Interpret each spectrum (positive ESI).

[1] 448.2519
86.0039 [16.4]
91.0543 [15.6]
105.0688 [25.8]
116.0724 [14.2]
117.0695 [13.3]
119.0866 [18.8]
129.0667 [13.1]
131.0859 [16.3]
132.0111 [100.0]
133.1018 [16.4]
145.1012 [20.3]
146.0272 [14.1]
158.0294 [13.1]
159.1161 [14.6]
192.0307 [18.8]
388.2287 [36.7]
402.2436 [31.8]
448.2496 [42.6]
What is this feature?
Neutral losses: C2H4O2 to 388.2287. By mass alone: 159.1161 C12H15+, 145.1012 C11H13+, 131.0859 C10H11+, 117.0695 C9H9+, 91.0543 C7H7+. Possible markers: 91.0543 (benzyl or tropylium). Observed at 6.4 min.

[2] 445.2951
145.1000 [16.1] "C11H13+"
147.1159 [16.7] "C11H15+"
159.0802 [16.9] "C11H11O+"
165.1261 [37.2] "C11H17O+"
173.1344 [16.2]
199.1451 [18.7]
211.1537 [16.2]
223.1487 [17.6] "C17H19+"
227.1448 [17.4]
245.1546 [17.0]
283.1700 [29.1] "C19H23O2+"
301.1801 [23.9] "C19H25O3+"
331.2290 [23.0]
391.2622 [32.3] "C27H35O2+ (loss of 3 H2O)"
409.2743 [63.7] "C27H37O3+ (loss of 2 H2O)"
427.2852 [100.0] "C27H39O4+ (loss of H2O)"
428.2884 [16.2]
445.2968 [20.3] "C27H41O5+ precursor"
What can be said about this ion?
C27H41O5+; most likely C27H40O5 as [M+H]+. No structure assigned. Observed at 6.2 min.
Ranked candidates for C27H40O5 [M+H]+: CC1CCC2(OC1)OC1CC3C4=C(CC(=O)C3(C)C1C2C)C1(C)CC(O)C(O)CC1CC4, p=0.14; Kammogenin, CC1CCC2(OC1)OC1CC3C4CC=C5CC(O)C(O)CC5(C)C4CC(=O)C3(C)C1C2C, p=0.11; Nummularogenin, CC1CCC2(OC1)OC1CC3C4CCC5CC(O)C(=O)CC5(C)C4CC(=O)C3(C)C1C2C, p=0.04; 9(11)-Dehydromanogenin, CC1CCC2(OC1)OC1CC3C4CCC5CC(O)C(O)CC5(C)C4=CC(=O)C3(C)C1C2C, p=0.04; something else, p=0.67

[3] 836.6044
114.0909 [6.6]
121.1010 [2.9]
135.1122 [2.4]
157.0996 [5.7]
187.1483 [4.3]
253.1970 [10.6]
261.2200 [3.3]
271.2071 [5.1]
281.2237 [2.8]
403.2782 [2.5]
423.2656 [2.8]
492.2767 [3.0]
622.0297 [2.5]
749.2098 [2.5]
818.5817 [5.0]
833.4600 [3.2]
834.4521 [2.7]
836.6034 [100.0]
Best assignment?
By mass alone: 135.1122 C5H15N2O2+, 121.1010 C9H13+. Observed at 6.7 min.

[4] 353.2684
93.0695 [46.6] "C7H9+"
95.0856 [72.0] "C7H11+"
107.0846 [50.6] "C8H11+"
109.1013 [49.0] "C8H13+"
117.0700 [21.7] "C9H9+"
119.0863 [28.9]
121.0997 [50.1]
131.0859 [69.3] "C10H11+"
133.1013 [28.8] "C10H13+"
135.1168 [53.9] "C10H15+"
145.1016 [28.0] "C11H13+"
149.1315 [45.6] "C11H17+"
159.1161 [42.3] "C12H15+"
163.1479 [29.4] "C12H19+"
173.1304 [28.4]
187.1476 [31.7] "C14H19+"
243.2102 [35.3] "C18H27+"
261.2187 [100.0]
Identity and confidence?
The ion is C21H37O4+. Observed at 6.8 min.

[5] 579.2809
230.9958 [9.5] "C8H7O6S+"
249.0033 [13.1]
341.0542 [5.6] "C11H17O10S+"
353.2658 [100.0] "C19H38NaO4+"
354.2695 [22.7]
579.2745 [10.8] "C25H48NaO11S+ precursor"
Best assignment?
Tentatively the lipid SQMG 16:0 (C25H48O11S, [M+Na]+). Observed at 7.2 min.

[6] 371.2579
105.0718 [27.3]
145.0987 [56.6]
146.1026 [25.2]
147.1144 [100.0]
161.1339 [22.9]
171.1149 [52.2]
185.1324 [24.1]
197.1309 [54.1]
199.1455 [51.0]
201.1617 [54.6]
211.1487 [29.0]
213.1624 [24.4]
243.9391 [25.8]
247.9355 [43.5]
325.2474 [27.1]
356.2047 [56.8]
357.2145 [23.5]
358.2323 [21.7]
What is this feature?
The ion is C24H35O3+. Some main peaks are unassigned, so the spectrum may be mixed. Observed at 6.3 min.

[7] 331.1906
163.0769 [6.2]
173.0595 [22.0] "C11H9O2+"
191.1050 [24.6]
197.0960 [18.0] "C14H13O+"
197.1307 [8.7]
203.1051 [10.6]
205.1226 [11.4] "C13H17O2+"
211.1103 [6.8] "C15H15O+"
215.1060 [100.0] "C14H15O2+"
216.1097 [16.4]
217.1221 [9.3] "C14H17O2+"
225.1261 [28.4] "C16H17O+"
229.1216 [16.4] "C15H17O2+"
243.1022 [8.5] "C15H15O3+ (loss of C5H12O)"
243.1381 [24.1] "C16H19O2+ (loss of C4H8O2)"
267.1720 [29.0]
268.1755 [10.0]
285.1859 [36.5]
What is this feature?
[M+H]+ of C20H26O4; best candidate, uncertain: Carnosol, CC(C)c1cc2c(c(O)c1O)C13CCCC(C)(C)C1CC2OC3=O. Class: Prenol lipids. Observed at 6.9 min.
Ranked candidates for C20H26O4 [M+H]+: Carnosol, CC(C)c1cc2c(c(O)c1O)C13CCCC(C)(C)C1CC2OC3=O, p=0.63; CC(C)c1cc2c(c(O)c1O)C1C3CCC(C)(C)C1CC2OC3=O, p=0.05; CC(C)c1cc(O)c2c(c1O)C1CC3C(C)(C)CCCC23C(=O)O1, p=0.04; CC(C)C1=CC(=O)C2=C(CCC3C(C)(C)CCCC23C(=O)O)C1=O, p=0.03; something else, p=0.25

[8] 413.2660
91.0556 [1.2]
92.0604 [0.8]
107.0852 [1.5] "C8H11+"
119.0859 [17.8] "C9H11+"
135.0792 [1.6] "C9H11O+"
159.0800 [0.8] "C11H11O+"
159.1143 [1.1]
214.1764 [0.8]
215.1777 [0.9]
355.2656 [0.9]
357.2884 [0.9]
398.3394 [1.8]
411.2375 [1.3]
413.2659 [100.0] "C24H38NaO4+ precursor"
Annotation?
C24H38NaO4+; most likely C24H38O4 as [M+Na]+. No structure assigned. Class: Steroids and steroid derivatives. This scan alone may not settle the call. Observed at 6.1 min.
Ranked candidates for C24H38O4 [M+Na]+: 3a,7k-chenodeoxy-cholic-acid, CC(CCC(=O)O)C1CCC2C3C(=O)CC4CC(O)CCC4(C)C3CCC12C, p=0.10; Apocholic acid, CC(CCC(=O)O)C1CCC2=C3CCC4CC(O)CCC4(C)C3CC(O)C21C, p=0.06; 12-Ketolithocholic acid, CC(CCC(=O)O)C1CCC2C3CCC4CC(O)CCC4(C)C3CC(=O)C12C, p=0.06; 7alpha-hydroxy-3-oxo-5beta-cholan-24-oate, CC(CCC(=O)O)C1CCC2C3C(O)CC4CC(=O)CCC4(C)C3CCC12C, p=0.05; something else, p=0.73

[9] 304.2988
91.0551 [61.9]
92.0564 [8.0]
144.9659 [4.5]
148.1250 [4.5]
148.9681 [4.4]
157.0999 [6.1]
188.9296 [4.1]
210.9614 [4.7]
212.2359 [100.0] "C14H30N+ (loss of C7H8)"
213.2462 [14.4]
304.2992 [33.0] "C21H38N+ precursor"
Annotation?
Likely Benzododecinium, CCCCCCCCCCCC[N+](C)(C)Cc1ccccc1 or a close isomer (C21H38N, [M]+). Class: Benzene and substituted derivatives. This scan alone may not settle the call. Observed at 6.9 min.
Ranked candidates for C21H38N [M]+: Benzododecinium, CCCCCCCCCCCC[N+](C)(C)Cc1ccccc1, p=0.89; something else, p=0.11

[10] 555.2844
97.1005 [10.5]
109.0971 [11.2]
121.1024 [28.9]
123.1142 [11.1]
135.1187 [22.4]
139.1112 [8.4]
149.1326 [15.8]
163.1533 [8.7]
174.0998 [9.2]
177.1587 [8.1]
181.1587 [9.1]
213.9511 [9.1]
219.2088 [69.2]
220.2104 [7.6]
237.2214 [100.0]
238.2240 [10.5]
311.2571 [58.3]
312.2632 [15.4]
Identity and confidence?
By mass alone: 149.1326 C11H17+, 97.1005 C7H13+. Observed at 6.5 min.

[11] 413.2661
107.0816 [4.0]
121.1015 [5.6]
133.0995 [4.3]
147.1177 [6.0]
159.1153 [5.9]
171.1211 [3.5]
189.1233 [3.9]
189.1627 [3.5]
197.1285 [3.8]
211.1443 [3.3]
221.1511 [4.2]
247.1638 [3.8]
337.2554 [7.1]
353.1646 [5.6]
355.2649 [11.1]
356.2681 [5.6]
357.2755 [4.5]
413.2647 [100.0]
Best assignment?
The ion is C24H38NaO4+. Observed at 6.9 min.

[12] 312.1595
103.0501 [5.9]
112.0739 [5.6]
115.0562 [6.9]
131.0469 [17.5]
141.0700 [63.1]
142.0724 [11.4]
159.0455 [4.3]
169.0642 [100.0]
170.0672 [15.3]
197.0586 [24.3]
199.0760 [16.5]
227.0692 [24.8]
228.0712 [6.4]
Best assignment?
Ranked ion formulas (unconfirmed): C19H22NO3+, score 0.95. If right, neutral C19H21NO3, [M+H]+. Assuming C19H22NO3+: assigned ions: 227.0692 C14H11O3+, 199.0760 C13H11O2+, 197.0586 C13H9O2+, 169.0642 C12H9O+, 141.0700 C11H9+. Observed at 6.9 min.

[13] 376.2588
135.1169 [30.4] "C10H15+"
147.1169 [20.2] "C11H15+"
149.1291 [14.2] "C6H17N2O2+"
161.1321 [16.8] "C12H17+"
201.1638 [16.0] "C15H21+"
209.1284 [39.4] "C11H17N2O2+"
215.1812 [13.2]
218.1289 [16.0] "C12H16N3O+"
247.1716 [13.3]
249.1886 [14.9]
261.1848 [13.6] "C17H25O2+"
275.1760 [17.6] "C16H23N2O2+"
292.2025 [43.8]
293.1876 [33.8] "C19H23N3+•"
302.1857 [41.8] "C17H24N3O2+ (loss of C4H10O)"
303.1878 [15.8]
357.2766 [38.3]
376.2592 [100.0] "C21H34N3O3+ precursor"
Which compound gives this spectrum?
Tentatively CC(C)(C)C(=O)Nc1cc(NC(=O)C(C)(C)C)cc(NC(=O)C(C)(C)C)c1 or a related isomer (C21H33N3O3, [M+H]+). Observed at 6.0 min.
Ranked candidates for C21H33N3O3 [M+H]+: CC(C)(C)C(=O)Nc1cc(NC(=O)C(C)(C)C)cc(NC(=O)C(C)(C)C)c1, p=0.30; N-[3,5-bis(2-methylbutanoylamino)phenyl]-2-methylbutanamide, CCC(C)C(=O)Nc1cc(NC(=O)C(C)CC)cc(NC(=O)C(C)CC)c1, p=0.04; something else, p=0.66

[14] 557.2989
95.0850 [11.2] "C7H11+"
109.1002 [12.1] "C8H13+"
123.1171 [6.9] "C9H15+"
191.0022 [4.2] "C2H7O10+"
221.2255 [4.8] "C16H29+"
239.2371 [65.3] "C16H31O+"
240.2400 [10.0]
257.2464 [17.2] "C16H33O2+"
258.2505 [4.1]
313.2734 [100.0] "C19H37O3+"
314.2756 [22.3]
Identity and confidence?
Tentatively the lipid SQMG 16:0 (C25H48O11S, [M+H]+). Observed at 7.2 min.

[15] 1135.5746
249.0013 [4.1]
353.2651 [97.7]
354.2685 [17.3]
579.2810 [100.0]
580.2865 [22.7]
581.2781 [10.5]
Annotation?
Tentative composition C50H96NaO22S2+. Some main peaks are unassigned, so the spectrum may be mixed. Observed at 7.2 min.

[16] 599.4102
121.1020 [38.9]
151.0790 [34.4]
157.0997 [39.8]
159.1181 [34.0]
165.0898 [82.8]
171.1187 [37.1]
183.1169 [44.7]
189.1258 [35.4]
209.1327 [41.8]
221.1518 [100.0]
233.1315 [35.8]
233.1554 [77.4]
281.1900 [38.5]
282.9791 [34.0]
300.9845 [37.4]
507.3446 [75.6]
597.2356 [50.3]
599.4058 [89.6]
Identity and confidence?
The ion is C40H55O4+. This scan alone may not settle the call. Observed at 7.3 min.

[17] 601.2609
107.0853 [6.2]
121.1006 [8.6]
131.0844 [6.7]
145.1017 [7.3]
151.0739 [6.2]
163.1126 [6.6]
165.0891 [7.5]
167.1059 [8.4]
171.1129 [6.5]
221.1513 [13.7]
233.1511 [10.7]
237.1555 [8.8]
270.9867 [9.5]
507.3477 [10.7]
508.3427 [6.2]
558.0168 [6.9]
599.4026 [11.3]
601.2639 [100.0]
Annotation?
Tentative composition C30H42NaO11+. Observed at 7.3 min.

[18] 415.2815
109.1008 [7.9] "C8H13+"
119.0845 [6.3] "C9H11+"
147.1167 [19.4] "C11H15+"
161.1326 [30.3] "C12H17+"
175.1462 [7.5]
189.1630 [7.5] "C14H21+"
199.1474 [6.0] "C15H19+"
215.1796 [6.4] "C16H23+"
221.1532 [6.8] "C14H21O2+"
229.1978 [6.8]
247.1674 [9.7] "C14H24NaO2+"
255.2115 [20.5] "C19H27+"
273.2199 [17.8] "C19H29O+"
274.2261 [6.0]
357.2794 [17.6] "C24H37O2+ (loss of H3NaO2)"
358.2764 [10.4]
398.3398 [14.3]
415.2818 [100.0] "C24H40NaO4+ precursor"
What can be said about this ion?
Tentatively ChenoDeoxyCholic acid, CC(CCC(=O)O)C1CCC2C3C(O)CC4CC(O)CCC4(C)C3CCC12C or a related isomer (C24H40O4, [M+Na]+). Class: Steroids and steroid derivatives. This scan alone may not settle the call. Observed at 6.8 min.
Ranked candidates for C24H40O4 [M+Na]+: ChenoDeoxyCholic acid, CC(CCC(=O)O)C1CCC2C3C(O)CC4CC(O)CCC4(C)C3CCC12C, p=0.10; Deoxycholic acid, CC(CCC(=O)O)C1CCC2C3CCC4CC(O)CCC4(C)C3CC(O)C12C, p=0.08; Hyodeoxycholic acid, CC(CCC(=O)O)C1CCC2C3CC(O)C4CC(O)CCC4(C)C3CCC12C, p=0.05; Avideoxycholic acid, CC(CCC(=O)O)C1C(O)CC2C3CCC4CC(O)CCC4(C)C3CCC21C, p=0.04; something else, p=0.73

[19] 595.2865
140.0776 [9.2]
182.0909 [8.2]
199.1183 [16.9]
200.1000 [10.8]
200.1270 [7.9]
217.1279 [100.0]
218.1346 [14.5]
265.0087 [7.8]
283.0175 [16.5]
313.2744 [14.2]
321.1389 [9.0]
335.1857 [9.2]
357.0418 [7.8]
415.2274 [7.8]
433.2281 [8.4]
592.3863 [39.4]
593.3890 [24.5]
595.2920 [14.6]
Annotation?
The ion is C25H49NaO12P+. This scan alone may not settle the call. Some main peaks are unassigned, so the spectrum may be mixed. Observed at 6.9 min.

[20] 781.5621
145.0991 [7.7]
215.1803 [10.2]
309.2579 [43.2] "C23H33+"
310.2616 [12.4]
319.2449 [10.1]
327.2728 [11.1]
337.2552 [24.7]
338.2574 [11.4]
355.2631 [82.3] "C24H35O2+"
356.2647 [14.9]
369.1885 [6.4] "C19H29O7+"
373.2734 [100.0] "C24H37O3+"
374.2733 [17.1]
391.2457 [12.5] "C23H35O5+"
391.2822 [20.6] "C24H39O4+"
392.2940 [8.8]
437.1950 [58.0]
438.1949 [10.0]
Best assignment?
The ion is C48H77O8+. This scan alone may not settle the call. Observed at 6.2 min.

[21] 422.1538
201.0848 [6.3] "C9H14FN2S+"
215.0971 [5.0] "C13H12FN2+"
242.1091 [6.6]
252.2669 [13.6]
256.1197 [6.8]
270.1401 [100.0] "C16H17FN3+"
270.2760 [4.3]
271.1429 [19.1]
282.1408 [7.4]
284.1548 [22.5] "C17H19FN3+"
342.1650 [8.7]
344.1734 [13.0] "C19H24N2O4+•"
422.1529 [30.8] "C20H25FN3O4S+ precursor"
Annotation?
Tentatively CC(C)c1nc(N(C)S(C)(=O)=O)nc(-c2ccc(F)cc2)c1C=CC1OCCO1 or a related isomer (C20H24FN3O4S, [M+H]+). Observed at 6.7 min.

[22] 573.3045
155.0103 [12.5] "C3H8O5P+"
239.2340 [4.7]
313.2723 [100.0] "C19H37O3+"
314.2749 [19.7]
Annotation?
Probably LPI 16:0, C25H49O12P, as [M+H]+. Observed at 6.9 min.

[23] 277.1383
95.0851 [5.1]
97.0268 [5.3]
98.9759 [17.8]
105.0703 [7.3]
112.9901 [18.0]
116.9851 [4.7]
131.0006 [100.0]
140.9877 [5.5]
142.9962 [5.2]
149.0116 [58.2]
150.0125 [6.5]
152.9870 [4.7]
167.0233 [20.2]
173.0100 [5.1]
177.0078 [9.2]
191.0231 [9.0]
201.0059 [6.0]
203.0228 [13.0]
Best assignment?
Likely calcium adduct ion: CaC11H27NO2S+. Observed at 6.8 min.

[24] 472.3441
100.0786 [15.0]
107.0872 [11.3]
161.1337 [12.8]
162.1421 [10.1]
165.0928 [17.7]
178.1223 [12.8] "C11H16NO+"
255.2099 [91.3] "C19H27+"
256.2172 [12.8] "C19H28+•"
299.2626 [14.2]
365.2796 [52.7]
366.2870 [14.0]
376.3047 [12.3]
394.3018 [20.3]
395.3112 [10.9]
412.3190 [100.0] "C27H42NO2+ (loss of C2H4O2)"
413.3286 [32.7] "C27H43NO2+•"
454.3323 [22.6] "C29H44NO3+ (loss of H2O)"
472.3373 [49.7] "C29H46NO4+ precursor"
What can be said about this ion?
Tentative composition C29H46NO4+. This scan alone may not settle the call. Observed at 6.7 min.

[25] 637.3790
91.0416 [14.5]
97.0277 [13.6] "C5H5O2+"
109.0293 [13.4]
109.1018 [9.1] "C8H13+"
127.0393 [18.3] "C6H7O3+"
145.0503 [7.5]
159.0661 [8.7]
183.0629 [19.4]
193.0842 [8.3]
239.2372 [36.7] "C16H31O+"
257.2419 [10.2]
313.2740 [100.0] "C19H37O3+"
314.2739 [23.3]
341.2686 [18.3] "C20H37O4+"
371.9798 [10.1]
385.2952 [7.6] "C22H41O5+"
457.3138 [8.9] "C25H45O7+"
602.0223 [8.4]
Best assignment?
Tentative composition C31H57O13+. Observed at 6.7 min.

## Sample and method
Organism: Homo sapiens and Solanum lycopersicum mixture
Instrument: maXis
Study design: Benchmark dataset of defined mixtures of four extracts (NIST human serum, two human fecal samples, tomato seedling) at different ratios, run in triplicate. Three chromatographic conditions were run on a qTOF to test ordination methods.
Serum percent: 0
Material: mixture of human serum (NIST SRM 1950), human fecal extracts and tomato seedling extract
Extract: 70/30 methanol/water, SPE Oasis HLB
Data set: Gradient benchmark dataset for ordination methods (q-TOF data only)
